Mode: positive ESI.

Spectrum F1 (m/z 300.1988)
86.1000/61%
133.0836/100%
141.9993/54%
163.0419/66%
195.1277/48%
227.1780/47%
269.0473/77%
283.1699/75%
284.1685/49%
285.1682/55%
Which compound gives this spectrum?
Ion formula probably C12H30NO7+. A better scan would help confirm this. Much of the strong signal is not assigned to this ion. Retention time: 1.9 min.

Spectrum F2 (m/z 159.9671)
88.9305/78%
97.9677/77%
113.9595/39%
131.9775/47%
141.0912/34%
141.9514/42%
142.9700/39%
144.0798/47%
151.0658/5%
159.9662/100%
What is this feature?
Likely inorganic or metal-containing ion. A better scan would help confirm this. Confidence 0.62. Retention time: 1.7 min.

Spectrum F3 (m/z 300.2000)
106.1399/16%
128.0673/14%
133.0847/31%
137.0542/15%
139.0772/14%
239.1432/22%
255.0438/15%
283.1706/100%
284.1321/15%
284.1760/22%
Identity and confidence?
Ion formula probably C12H30NO7+. A better scan would help confirm this. Much of the strong signal is not assigned to this ion. Retention time: 2.2 min.

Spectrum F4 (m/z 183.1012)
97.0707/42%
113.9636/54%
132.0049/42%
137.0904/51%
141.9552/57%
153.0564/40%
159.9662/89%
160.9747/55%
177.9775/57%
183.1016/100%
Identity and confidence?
Ion formula probably C10H15O3+. Much of the strong signal is not assigned to this ion. Retention time: 2.1 min.

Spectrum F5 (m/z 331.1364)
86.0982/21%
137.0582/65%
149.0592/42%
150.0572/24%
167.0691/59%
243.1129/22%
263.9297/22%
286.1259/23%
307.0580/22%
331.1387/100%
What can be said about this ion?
No confident match or formula. Retention time: 2.3 min.

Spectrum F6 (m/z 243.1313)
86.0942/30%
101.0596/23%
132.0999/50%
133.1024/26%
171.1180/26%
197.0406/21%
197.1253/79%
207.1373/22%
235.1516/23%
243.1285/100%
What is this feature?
Neutral losses: CH2O2 to 197.1253. Retention time: 2.4 min.

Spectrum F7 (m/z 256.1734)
89.0641/27%
133.0861/48% (C6H13O3+)
135.9186/14%
139.1107/17% (C9H15O+)
177.1141/16%
184.1378/16%
195.1335/14%
227.0703/16%
239.1482/100% (C10H23O6+)
240.1437/35% (C9H22NO6+)
What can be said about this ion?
Ion formula C10H26NO6+; adduct and structure open. A better scan would help confirm this. Confidence 0.93. Retention time: 2.0 min.

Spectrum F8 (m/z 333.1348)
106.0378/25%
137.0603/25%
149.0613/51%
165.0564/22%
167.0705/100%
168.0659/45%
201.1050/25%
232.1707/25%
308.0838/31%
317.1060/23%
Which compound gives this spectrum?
Ion formula probably C18H21O6+. A better scan would help confirm this. Much of the strong signal is not assigned to this ion. Retention time: 2.3 min.

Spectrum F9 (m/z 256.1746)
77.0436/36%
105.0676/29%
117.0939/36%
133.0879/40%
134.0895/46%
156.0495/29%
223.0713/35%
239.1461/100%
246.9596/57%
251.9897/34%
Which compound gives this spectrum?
Ion formula C10H26NO6+; adduct and structure open. A better scan would help confirm this. Much of the strong signal is not assigned to this ion. Retention time: 1.9 min.

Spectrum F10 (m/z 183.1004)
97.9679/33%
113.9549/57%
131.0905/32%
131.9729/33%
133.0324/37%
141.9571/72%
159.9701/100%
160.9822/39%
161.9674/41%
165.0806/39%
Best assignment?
No annotation. Retention time: 2.1 min.

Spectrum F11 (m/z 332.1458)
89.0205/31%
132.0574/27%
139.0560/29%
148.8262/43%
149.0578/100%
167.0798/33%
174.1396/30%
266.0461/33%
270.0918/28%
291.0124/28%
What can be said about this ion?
Unassigned. Retention time: 2.1 min.

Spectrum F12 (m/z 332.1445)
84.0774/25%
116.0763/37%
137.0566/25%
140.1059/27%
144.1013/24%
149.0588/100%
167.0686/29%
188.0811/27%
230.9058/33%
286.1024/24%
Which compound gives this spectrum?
Neutral losses: C2H6O to 286.1024. Retention time: 2.1 min.

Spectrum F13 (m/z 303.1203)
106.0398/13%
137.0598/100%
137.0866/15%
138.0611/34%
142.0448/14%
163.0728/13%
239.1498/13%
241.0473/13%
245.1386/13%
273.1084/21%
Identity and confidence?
Ion formula probably C15H20NaO5+. Much of the strong signal is not assigned to this ion. Retention time: 2.3 min.

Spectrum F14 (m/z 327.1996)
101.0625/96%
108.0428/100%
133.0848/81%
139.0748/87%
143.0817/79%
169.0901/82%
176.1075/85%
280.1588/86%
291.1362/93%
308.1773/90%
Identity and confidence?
Ion formula probably C14H31O8+. A better scan would help confirm this. Much of the strong signal is not assigned to this ion. Retention time: 2.3 min.

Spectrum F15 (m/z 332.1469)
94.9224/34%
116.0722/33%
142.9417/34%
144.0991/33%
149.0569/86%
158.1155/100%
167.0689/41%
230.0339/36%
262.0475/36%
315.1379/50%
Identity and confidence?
Ion formula probably C18H22NO5+. A better scan would help confirm this. Much of the strong signal is not assigned to this ion. Retention time: 2.1 min.

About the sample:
Source: Homo sapiens
Mass spectrometer: maXis
Study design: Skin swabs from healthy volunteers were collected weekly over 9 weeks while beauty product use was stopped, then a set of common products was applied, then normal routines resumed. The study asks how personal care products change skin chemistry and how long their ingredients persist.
Run details: method: C18 positive ESI, maXis Q-TOF; material: skin swab, Face; treatment: personal products resumed; time: week 9; clinical group: healthy
Dataset: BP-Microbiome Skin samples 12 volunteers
